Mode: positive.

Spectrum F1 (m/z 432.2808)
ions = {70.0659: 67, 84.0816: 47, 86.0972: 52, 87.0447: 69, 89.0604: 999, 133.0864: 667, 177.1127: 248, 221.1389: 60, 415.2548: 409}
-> [M+NH4]+ of C18H38O10, probably Nonaethylene glycol, OCCOCCOCCOCCOCCOCCOCCOCCOCCO. (p = 0.87). It comes off at 135 s.
Chance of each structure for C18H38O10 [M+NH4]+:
Nonaethylene glycol, OCCOCCOCCOCCOCCOCCOCCOCCOCCO, p=87%
something else, p=13%
Peaks:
87.0447: C4H7O2+
89.0604: C4H9O2+ (*CCOCCO)
133.0864: C6H13O3+ (*CCOCCOCCO)
177.1127: C8H17O4+ (*CCOCCOCCOCCO)
221.1389: C10H21O5+ (*CCOCCOCCOCCOCCO)
415.2548: C18H39O10+ (NH3 lost)

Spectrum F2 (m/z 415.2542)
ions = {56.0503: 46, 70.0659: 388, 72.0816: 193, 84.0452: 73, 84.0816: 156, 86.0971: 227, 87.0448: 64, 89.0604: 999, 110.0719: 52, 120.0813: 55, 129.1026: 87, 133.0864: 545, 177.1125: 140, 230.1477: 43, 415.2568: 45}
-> Fragments with one fitting formula: 120.0813 C8H10N+, 110.0719 C5H8N3+, 89.0604 C4H9O2+, 87.0448 C4H7O2+, 86.0971 C5H12N+, 84.0816 C5H10N+, 84.0452 C4H6NO+, 72.0816 C4H10N+, 70.0659 C4H8N+. No confident formula. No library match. It comes off at 136 s.

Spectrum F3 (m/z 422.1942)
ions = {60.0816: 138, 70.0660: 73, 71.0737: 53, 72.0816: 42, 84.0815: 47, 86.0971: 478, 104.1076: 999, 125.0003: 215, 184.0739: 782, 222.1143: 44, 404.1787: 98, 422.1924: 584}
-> Fragments with one fitting formula: 104.1076 C5H14NO+, 86.0971 C5H12N+, 70.0660 C4H8N+, 60.0816 C3H10N+. No confident formula. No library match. It comes off at 137 s.

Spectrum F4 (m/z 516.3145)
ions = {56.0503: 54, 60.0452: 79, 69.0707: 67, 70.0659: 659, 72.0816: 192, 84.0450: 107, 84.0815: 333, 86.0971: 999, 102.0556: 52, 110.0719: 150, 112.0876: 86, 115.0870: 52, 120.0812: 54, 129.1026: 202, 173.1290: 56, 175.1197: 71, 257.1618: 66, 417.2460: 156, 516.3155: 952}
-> Ion C22H42N7O7+, likely [M+H]+ of C22H41N7O7; structure open. This scan alone may not settle the call. (p = 0.89). It comes off at 138 s.
Peaks:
56.0503: C3H6N+
60.0452: C2H6NO+
69.0707: C5H9+
70.0659: C4H8N+
72.0816: C4H10N+
84.0450: C4H6NO+
84.0815: C5H10N+
86.0971: C5H12N+
102.0556: C4H8NO2+
110.0719: C5H8N3+
112.0876: C5H10N3+
115.0870: C5H11N2O+
120.0812: C8H10N+
129.1026: C6H13N2O+
173.1290: C8H17N2O2+
175.1197: C6H15N4O2+
257.1618: C11H21N4O3+
516.3155: C22H42N7O7+ precursor

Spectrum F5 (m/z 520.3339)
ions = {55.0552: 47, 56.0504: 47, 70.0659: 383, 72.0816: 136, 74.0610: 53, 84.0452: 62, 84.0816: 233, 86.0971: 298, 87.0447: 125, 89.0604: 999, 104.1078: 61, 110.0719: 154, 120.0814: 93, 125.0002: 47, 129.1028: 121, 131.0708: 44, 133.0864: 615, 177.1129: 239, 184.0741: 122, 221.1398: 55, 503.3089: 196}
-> Tentative composition C22H50NO12+. Class: Organooxygen compounds. (p = 0.81). It comes off at 138 s.
Peaks:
55.0552: C4H7+
87.0447: C4H7O2+
89.0604: C4H9O2+
131.0708: C6H11O3+
133.0864: C6H13O3+
177.1129: C8H17O4+
184.0741: C9H12O4+•
221.1398: C10H21O5+
503.3089: C22H47O12+ (NH3 lost)

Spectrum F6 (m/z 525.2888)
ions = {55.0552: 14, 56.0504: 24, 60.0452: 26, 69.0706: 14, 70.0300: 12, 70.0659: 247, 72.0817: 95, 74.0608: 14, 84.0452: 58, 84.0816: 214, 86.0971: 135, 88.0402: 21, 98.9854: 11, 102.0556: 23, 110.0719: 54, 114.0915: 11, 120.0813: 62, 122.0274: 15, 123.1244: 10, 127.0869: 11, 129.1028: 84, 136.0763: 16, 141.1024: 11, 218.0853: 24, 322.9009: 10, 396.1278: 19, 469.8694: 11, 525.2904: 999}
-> Fragments with one fitting formula: 136.0763 C8H10NO+, 129.1028 C6H13N2O+, 120.0813 C8H10N+, 110.0719 C5H8N3+, 102.0556 C4H8NO2+, 88.0402 C3H6NO2+, 86.0971 C5H12N+, 84.0816 C5H10N+, 84.0452 C4H6NO+, 74.0608 C3H8NO+, 72.0817 C4H10N+, 70.0659 C4H8N+, 69.0706 C5H9+, 60.0452 C2H6NO+, 56.0504 C3H6N+, 55.0552 C4H7+. Formula candidates: C29H41N4O3S+, score 0.08. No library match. It comes off at 139 s.

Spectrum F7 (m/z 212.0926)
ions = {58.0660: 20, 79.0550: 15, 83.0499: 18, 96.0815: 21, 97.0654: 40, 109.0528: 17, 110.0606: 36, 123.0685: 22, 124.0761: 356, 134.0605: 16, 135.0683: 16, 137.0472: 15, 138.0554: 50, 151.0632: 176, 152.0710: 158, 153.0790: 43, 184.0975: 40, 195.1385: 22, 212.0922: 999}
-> Ion C10H14NO4+, likely [M+H]+ of C10H13NO4; structure open. (p = 0.71). It comes off at 140 s.
Peaks:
58.0660: C3H8N+ (C7H6O4 lost)
79.0550: C6H7+ (C4H7NO4 lost)
83.0499: C5H7O+ (C5H7NO3 lost)
96.0815: C6H10N+ (C4H4O4 lost)
97.0654: C6H9O+ (C4H5NO3 lost)
110.0606: C6H8NO+ (C4H6O3 lost)
124.0761: C7H10NO+ (C3H4O3 lost)
134.0605: C8H8NO+ (C2H6O3 lost)
138.0554: C7H8NO2+ (C3H6O2 lost)
151.0632: C8H9NO2+•
152.0710: C8H10NO2+ (C2H4O2 lost)
153.0790: C8H11NO2+•
184.0975: C9H14NO3+ (CO lost)
212.0922: C10H14NO4+ precursor

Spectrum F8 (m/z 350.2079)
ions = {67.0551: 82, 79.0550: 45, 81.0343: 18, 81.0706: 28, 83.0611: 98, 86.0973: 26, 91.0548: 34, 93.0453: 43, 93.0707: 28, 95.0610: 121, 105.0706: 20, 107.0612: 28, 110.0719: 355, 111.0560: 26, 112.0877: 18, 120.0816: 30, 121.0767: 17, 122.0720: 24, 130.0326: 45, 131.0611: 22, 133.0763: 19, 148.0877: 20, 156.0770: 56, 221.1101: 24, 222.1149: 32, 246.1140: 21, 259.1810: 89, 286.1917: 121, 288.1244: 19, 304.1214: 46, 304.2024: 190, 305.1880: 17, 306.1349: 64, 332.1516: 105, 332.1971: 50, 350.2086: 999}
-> Fragments with one fitting formula: 156.0770 C6H10N3O2+, 148.0877 C8H10N3+, 133.0763 C8H9N2+, 131.0611 C8H7N2+, 122.0720 C6H8N3+, 120.0816 C8H10N+, 111.0560 C5H7N2O+, 110.0719 C5H8N3+, 107.0612 C6H7N2+, 105.0706 C8H9+, 95.0610 C5H7N2+, 93.0707 C7H9+, 93.0453 C5H5N2+, 91.0548 C7H7+, 86.0973 C5H12N+, 83.0611 C4H7N2+, 81.0706 C6H9+, 81.0343 C5H5O+, 79.0550 C6H7+, 67.0551 C5H7+. No confident formula. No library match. It comes off at 141 s.

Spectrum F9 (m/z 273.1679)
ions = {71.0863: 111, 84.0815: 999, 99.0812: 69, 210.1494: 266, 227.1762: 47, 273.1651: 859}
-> Fragments with one fitting formula: 84.0815 C5H10N+, 71.0863 C5H11+. No confident formula. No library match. It comes off at 144 s.

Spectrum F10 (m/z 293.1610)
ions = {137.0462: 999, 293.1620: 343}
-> Formula candidates: C14H21N4O3+, score 0.29. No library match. It comes off at 145 s.

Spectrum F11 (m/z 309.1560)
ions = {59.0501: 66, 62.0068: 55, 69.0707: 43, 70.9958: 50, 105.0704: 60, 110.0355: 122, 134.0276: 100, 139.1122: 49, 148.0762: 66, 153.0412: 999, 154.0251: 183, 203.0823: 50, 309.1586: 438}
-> Fragments with one fitting formula: 110.0355 C4H4N3O+, 105.0704 C8H9+, 59.0501 C3H7O+. Formula candidates: C14H21N4O4+, score 0.26. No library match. It comes off at 146 s.

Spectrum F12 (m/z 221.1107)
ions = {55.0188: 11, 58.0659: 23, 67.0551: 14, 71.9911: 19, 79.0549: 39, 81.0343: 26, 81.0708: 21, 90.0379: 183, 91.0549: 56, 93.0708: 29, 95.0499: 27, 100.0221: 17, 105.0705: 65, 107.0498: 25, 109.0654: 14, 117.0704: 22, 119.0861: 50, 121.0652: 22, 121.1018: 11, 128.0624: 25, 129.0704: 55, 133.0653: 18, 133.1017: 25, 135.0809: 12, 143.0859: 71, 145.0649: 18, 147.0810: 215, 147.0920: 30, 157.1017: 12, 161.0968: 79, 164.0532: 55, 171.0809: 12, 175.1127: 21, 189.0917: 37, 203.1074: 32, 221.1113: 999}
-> The ion is C12H17N2S+. Class: Benzene and substituted derivatives. (p = 0.98). It comes off at 150 s.
Peaks:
58.0659: C3H8N+ (C9H9NS lost)
67.0551: C5H7+ (C7H10N2S lost)
71.9911: C2H2NS+ (C10H15N lost)
79.0549: C6H7+ (C6H10N2S lost)
81.0708: C6H9+ (C6H8N2S lost)
90.0379: C3H8NS+ (C9H9N lost)
91.0549: C7H7+ (C5H10N2S lost)
93.0708: C7H9+ (C5H8N2S lost)
100.0221: C4H6NS+ (C8H11N lost)
105.0705: C8H9+ (C4H8N2S lost)
117.0704: C9H9+ (C3H8N2S lost)
119.0861: C9H11+ (C3H6N2S lost)
121.1018: C9H13+ (C3H4N2S lost)
128.0624: C10H8+•
129.0704: C10H9+ (C2H8N2S lost)
133.1017: C10H13+ (C2H4N2S lost)
143.0859: C11H11+ (CH6N2S lost)
147.0920: C9H11N2+ (C3H6S lost)
157.1017: C12H13+ (H4N2S lost)
164.0532: C9H10NS+ (C3H7N lost)
221.1113: C12H17N2S+ precursor

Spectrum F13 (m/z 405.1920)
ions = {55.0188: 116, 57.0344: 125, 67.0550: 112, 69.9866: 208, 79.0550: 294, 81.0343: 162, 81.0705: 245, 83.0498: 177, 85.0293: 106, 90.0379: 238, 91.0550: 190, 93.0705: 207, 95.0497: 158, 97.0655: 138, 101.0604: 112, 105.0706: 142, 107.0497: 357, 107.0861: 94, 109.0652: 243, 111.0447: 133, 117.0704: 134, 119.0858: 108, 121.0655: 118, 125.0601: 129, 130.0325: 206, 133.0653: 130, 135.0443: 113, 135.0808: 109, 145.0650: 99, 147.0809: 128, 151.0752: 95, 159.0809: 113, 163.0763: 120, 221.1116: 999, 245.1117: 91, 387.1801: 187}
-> Fragments with one fitting formula: 121.0655 C8H9O+, 119.0858 C9H11+, 117.0704 C9H9+, 111.0447 C6H7O2+, 109.0652 C7H9O+, 107.0861 C8H11+, 107.0497 C7H7O+, 105.0706 C8H9+, 101.0604 C5H9O2+, 97.0655 C6H9O+, 95.0497 C6H7O+, 93.0705 C7H9+, 91.0550 C7H7+, 85.0293 C4H5O2+, 83.0498 C5H7O+, 81.0705 C6H9+, 81.0343 C5H5O+, 79.0550 C6H7+, 67.0550 C5H7+, 57.0344 C3H5O+, 55.0188 C3H3O+. No confident formula. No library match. It comes off at 150 s.

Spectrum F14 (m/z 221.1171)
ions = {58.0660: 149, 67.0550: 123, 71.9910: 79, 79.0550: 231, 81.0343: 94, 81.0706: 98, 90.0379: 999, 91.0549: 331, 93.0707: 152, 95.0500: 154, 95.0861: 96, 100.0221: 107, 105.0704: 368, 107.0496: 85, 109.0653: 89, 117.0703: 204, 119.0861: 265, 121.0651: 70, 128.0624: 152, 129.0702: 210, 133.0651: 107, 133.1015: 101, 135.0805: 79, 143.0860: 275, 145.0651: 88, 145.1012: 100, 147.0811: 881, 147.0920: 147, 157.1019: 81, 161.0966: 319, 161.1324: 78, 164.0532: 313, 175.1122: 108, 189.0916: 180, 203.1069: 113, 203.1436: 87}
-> Mass differences fit H2O to 203.1069, CH4O to 189.0916, CH2O2 to 175.1122, C2H4O2 to 161.0966. Fragments with one fitting formula: 157.1019 C12H13+, 147.0920 C9H11N2+, 143.0860 C11H11+, 133.1015 C10H13+, 129.0702 C10H9+, 119.0861 C9H11+, 117.0703 C9H9+, 109.0653 C7H9O+, 107.0496 C7H7O+, 105.0704 C8H9+, 95.0861 C7H11+, 95.0500 C6H7O+, 93.0707 C7H9+, 91.0549 C7H7+, 81.0706 C6H9+, 81.0343 C5H5O+, 79.0550 C6H7+, 67.0550 C5H7+, 58.0660 C3H8N+. No confident formula. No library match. It comes off at 151 s.

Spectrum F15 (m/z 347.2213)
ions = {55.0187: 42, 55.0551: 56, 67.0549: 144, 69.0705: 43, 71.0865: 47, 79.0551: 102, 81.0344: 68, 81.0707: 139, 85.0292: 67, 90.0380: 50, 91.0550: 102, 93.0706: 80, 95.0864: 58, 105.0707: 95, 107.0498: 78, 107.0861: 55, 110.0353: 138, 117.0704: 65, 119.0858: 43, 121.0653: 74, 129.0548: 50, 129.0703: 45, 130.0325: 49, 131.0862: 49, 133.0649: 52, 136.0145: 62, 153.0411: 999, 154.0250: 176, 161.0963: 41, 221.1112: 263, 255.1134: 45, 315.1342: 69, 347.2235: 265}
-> Tentative composition C21H31O4+. It comes off at 153 s.

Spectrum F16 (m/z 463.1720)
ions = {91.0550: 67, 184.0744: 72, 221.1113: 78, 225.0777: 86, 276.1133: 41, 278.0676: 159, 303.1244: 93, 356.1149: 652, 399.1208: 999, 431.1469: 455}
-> Fragments with one fitting formula: 91.0550 C7H7+. Formula candidates: C22H27N2O9+, score 0.22; C23H31N2O4S2+, score 0.12. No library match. It comes off at 155 s.

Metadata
Organism or sample type: Mus musculus
Instrument: Q Exactive Plus
Health: influenza
Material: lung tissue
Latitude and longitude as deposited: 35.19 N, 97.44 W
Treatment: influenza A virus infection
Method: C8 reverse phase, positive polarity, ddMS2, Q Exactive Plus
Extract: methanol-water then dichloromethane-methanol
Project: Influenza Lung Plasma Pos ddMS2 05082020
